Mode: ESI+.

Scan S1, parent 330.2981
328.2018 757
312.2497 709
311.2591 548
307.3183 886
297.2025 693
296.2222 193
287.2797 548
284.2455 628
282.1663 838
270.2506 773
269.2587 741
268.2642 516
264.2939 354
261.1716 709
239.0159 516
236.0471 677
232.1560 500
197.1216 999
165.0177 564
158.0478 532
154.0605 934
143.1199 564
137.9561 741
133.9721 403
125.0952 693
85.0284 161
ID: Best ion formula, uncertain: C19H40NO3+. A better scan would help confirm this. Much of the strong signal is not assigned to this ion. It comes off at 5.4 min.

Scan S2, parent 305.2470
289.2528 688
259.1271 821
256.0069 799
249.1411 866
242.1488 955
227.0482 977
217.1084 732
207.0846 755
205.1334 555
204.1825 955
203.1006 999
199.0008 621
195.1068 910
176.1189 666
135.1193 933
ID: Best ion formula, uncertain: C18H34NaO2+. Another ion of the same compound would help confirm this. Much of the strong signal is not assigned to this ion. It comes off at 6.1 min.

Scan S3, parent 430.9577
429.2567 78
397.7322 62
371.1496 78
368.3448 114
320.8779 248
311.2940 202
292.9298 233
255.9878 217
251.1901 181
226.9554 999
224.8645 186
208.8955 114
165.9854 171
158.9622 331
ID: Likely inorganic or metal-containing ion. Confidence 0.65. It comes off at 10.1 min.

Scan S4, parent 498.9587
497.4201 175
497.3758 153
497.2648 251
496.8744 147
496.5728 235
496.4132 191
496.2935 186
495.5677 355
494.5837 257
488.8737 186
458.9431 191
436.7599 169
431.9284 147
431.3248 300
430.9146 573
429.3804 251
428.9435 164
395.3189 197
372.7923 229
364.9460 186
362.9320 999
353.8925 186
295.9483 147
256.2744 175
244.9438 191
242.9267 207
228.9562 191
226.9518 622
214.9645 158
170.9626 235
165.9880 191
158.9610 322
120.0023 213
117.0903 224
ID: Likely inorganic or metal-containing ion. Confidence 0.65. It comes off at 10.1 min.

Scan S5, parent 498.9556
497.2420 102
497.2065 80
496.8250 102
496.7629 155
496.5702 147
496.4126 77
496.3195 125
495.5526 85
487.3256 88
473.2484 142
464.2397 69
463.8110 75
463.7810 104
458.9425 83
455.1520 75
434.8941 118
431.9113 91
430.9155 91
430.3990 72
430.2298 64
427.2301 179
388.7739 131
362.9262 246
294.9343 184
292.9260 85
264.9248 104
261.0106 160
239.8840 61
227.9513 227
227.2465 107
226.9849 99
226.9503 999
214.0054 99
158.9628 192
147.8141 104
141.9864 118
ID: Likely inorganic or metal-containing ion. Confidence 0.65. It comes off at 10.2 min.

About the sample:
Species: Homo sapiens
Mass spectrometer: maXis
Extract: ethanol-water (1:1)
Method: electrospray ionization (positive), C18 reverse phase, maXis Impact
Material: skin swab
Clinical group: healthy
Data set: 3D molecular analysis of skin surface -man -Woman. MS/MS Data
